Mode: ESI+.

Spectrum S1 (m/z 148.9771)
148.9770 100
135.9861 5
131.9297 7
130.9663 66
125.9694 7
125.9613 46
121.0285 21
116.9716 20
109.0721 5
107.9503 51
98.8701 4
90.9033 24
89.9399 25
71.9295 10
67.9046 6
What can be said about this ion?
Likely inorganic or metal-containing ion. Estimated probability 0.80. Retention 0.1 min.

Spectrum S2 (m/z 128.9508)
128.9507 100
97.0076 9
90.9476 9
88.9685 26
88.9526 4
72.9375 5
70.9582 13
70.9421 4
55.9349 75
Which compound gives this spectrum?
Likely inorganic or metal-containing ion. Estimated probability 0.80. Retention 0.1 min.

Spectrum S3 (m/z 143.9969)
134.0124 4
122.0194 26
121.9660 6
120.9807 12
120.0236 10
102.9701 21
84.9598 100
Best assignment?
Likely inorganic or metal-containing ion. Estimated probability 0.80. Retention 0.1 min.

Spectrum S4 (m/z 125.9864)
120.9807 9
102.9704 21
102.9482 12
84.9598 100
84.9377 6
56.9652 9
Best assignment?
Likely inorganic or metal-containing ion. Estimated probability 0.80. Retention 0.2 min.

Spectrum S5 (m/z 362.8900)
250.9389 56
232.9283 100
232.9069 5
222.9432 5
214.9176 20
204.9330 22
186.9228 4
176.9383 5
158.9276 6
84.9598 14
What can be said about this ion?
Likely inorganic or metal-containing ion. Estimated probability 0.80. Retention 0.2 min.

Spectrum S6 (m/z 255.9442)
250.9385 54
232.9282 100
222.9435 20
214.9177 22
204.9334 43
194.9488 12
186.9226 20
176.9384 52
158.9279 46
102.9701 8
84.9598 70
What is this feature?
Likely inorganic or metal-containing ion. Estimated probability 0.80. Retention 0.2 min.

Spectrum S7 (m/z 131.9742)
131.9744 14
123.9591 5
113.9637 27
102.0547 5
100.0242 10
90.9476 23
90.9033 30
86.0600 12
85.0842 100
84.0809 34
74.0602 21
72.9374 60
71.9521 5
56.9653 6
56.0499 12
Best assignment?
Likely inorganic or metal-containing ion. Estimated probability 0.80. Retention 0.2 min.

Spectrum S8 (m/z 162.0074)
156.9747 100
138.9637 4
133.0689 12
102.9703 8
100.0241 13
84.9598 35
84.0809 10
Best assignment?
Likely inorganic or metal-containing ion. Estimated probability 0.80. Retention 0.2 min.

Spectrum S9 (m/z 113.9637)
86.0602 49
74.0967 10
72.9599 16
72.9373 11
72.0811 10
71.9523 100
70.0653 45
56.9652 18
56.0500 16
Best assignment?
Likely iron adduct ion: FeC2H4NO+. A better scan would help confirm this. Estimated probability 0.95. Retention 0.2 min.

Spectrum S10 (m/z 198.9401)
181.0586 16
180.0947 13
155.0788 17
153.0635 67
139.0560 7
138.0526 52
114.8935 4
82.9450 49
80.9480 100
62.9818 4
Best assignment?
Likely inorganic or metal-containing ion. Estimated probability 0.80. Retention 0.2 min.

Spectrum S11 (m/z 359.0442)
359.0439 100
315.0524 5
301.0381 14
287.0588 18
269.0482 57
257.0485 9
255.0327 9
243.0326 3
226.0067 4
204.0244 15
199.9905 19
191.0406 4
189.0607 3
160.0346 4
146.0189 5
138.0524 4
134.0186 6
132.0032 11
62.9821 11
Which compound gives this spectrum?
Candidate ion formulas, none certain: C15H11N4O5S+ (88% of fragment height). The first would be C15H10N4O5S as [M+H]+. If C15H11N4O5S+: fragment formulas: 301.0381 C13H9N4O3S+, 287.0588 C13H11N4O2S+, 269.0482 C13H9N4OS+, 257.0485 C12H9N4OS+, 146.0189 C3H4N3O4+. Retention 0.3 min.

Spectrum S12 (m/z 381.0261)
381.0257 100 precursor
353.0329 4
337.0352 12 C13H10ClF4N2O2+ (loss of CO2)
335.0194 4 C13H8ClF4N2O2+ (loss of CH2O2)
323.0202 19 C12H8ClF4N2O2+ (loss of C2H2O2)
309.0410 3 C12H10ClF4N2O+ (loss of C2O3)
269.0482 8
255.0328 28 C11H9ClFN2O2+ (loss of C3HF3O2)
199.9906 82
171.9964 4
132.0032 7
62.9822 19
Which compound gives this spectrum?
Best ion formula, uncertain: C14H10ClF4N2O4+. Estimated probability 0.64. Retention 0.3 min.
Structure candidates for C14H9ClF4N2O4 [M+H]+, most likely first: flufenpyr, Cc1c(C(F)(F)F)cnn(-c2cc(OCC(=O)O)c(Cl)cc2F)c1=O (23%); not listed (77%)

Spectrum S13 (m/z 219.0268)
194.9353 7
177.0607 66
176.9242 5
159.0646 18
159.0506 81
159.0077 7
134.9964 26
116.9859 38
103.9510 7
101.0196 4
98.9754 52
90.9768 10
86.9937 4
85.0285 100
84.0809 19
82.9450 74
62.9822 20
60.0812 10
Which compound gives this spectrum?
Fragments with one fitting formula: 85.0285 C4H5O2+. Retention 0.3 min.

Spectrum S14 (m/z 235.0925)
235.0925 22 precursor
217.0821 12 C8H13N2O5+ (loss of H2O)
189.0870 21 C7H13N2O4+ (loss of CH2O2)
160.0605 36 C6H10NO4+ from *CCN(CC(=O)O)CC(=O)O
132.0655 32 C5H10NO3+ (loss of C3H5NO3)
114.0550 4 C5H8NO2+ (loss of C3H7NO4)
102.0550 100 C4H8NO2+ from *CCNCC(=O)O
56.0500 27 C3H6N+ (loss of C5H9NO6)
What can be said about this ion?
Likely Ethylenediaminetriacetic acid, O=C(O)CNCCN(CC(=O)O)CC(=O)O (C8H14N2O6, [M+H]+). Class: Carboxylic acids and derivatives. Estimated probability 0.71. Retention 0.4 min.
Structure candidates for C8H14N2O6 [M+H]+, most likely first: Ethylenediaminetriacetic acid, O=C(O)CNCCN(CC(=O)O)CC(=O)O (71%); not listed (29%)

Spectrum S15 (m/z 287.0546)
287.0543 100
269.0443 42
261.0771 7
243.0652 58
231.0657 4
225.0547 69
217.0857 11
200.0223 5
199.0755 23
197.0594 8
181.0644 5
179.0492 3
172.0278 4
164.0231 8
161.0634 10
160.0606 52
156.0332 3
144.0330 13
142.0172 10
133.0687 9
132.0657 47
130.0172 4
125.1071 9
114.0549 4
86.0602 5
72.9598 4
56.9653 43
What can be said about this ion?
Candidate ion formulas, none certain: C7H15N2O8S+ (66% of fragment height). Neutral losses: H2O to 269.0443, CO2 to 243.0652. Fragments with one fitting formula: 160.0606 C6H10NO4+, 132.0657 C5H10NO3+, 114.0549 C5H8NO2+, 86.0602 C4H8NO+. Retention 0.4 min.

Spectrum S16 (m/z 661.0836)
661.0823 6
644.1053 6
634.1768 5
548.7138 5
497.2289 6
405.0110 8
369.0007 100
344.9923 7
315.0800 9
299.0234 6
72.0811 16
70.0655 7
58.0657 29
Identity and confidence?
Candidate ion formulas, none certain: C20H25N2O23+ (68% of fragment height). Fragments with one fitting formula: 72.0811 C4H10N+, 70.0655 C4H8N+, 58.0657 C3H8N+. Retention 0.4 min.

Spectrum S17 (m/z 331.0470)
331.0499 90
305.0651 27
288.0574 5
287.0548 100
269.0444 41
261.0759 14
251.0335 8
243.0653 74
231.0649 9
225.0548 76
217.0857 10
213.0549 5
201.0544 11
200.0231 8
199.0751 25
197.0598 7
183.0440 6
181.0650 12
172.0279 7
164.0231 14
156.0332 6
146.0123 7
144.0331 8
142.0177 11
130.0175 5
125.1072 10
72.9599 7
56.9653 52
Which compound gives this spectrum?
Likely calcium adduct ion: CaC15H15O6+. Estimated probability 0.77. Retention 0.4 min.

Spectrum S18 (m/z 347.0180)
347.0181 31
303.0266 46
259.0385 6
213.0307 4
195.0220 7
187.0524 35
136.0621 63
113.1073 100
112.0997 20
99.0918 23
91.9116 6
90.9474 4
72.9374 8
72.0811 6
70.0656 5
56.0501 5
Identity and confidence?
Likely iron adduct ion: FeC10H15N2O8+. A better scan would help confirm this. Estimated probability 0.64. Retention 0.4 min.

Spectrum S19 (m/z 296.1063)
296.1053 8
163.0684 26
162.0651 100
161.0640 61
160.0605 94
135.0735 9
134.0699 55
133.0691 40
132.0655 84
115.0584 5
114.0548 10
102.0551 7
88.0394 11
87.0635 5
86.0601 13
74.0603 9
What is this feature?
Fragments with one fitting formula: 132.0655 C5H10NO3+, 114.0548 C5H8NO2+, 102.0551 C4H8NO2+, 88.0394 C3H6NO2+, 86.0601 C4H8NO+, 74.0603 C3H8NO+. Retention 0.5 min.

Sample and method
Organism or sample type: Mus musculus
Mass spectrometer: Q Exactive
Preparation in this study: Plasma extracted with 80% methanol, lyophilized, resuspended in 50% methanol; 5 µL injected on C18 reverse-phase UHPLC, Q Exactive, positive mode, data-dependent MS/MS.
Latitude and longitude as deposited: 40.10 N, 107.25 W
Strain: C57BL/6N
Material: blood plasma
Setting: normal light:dark cycle
Method: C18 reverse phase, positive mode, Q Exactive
Treatment: vehicle (borate-buffered saline)
Time: day 64
Social defeat: yes
Dataset: ONR Primary - plasma
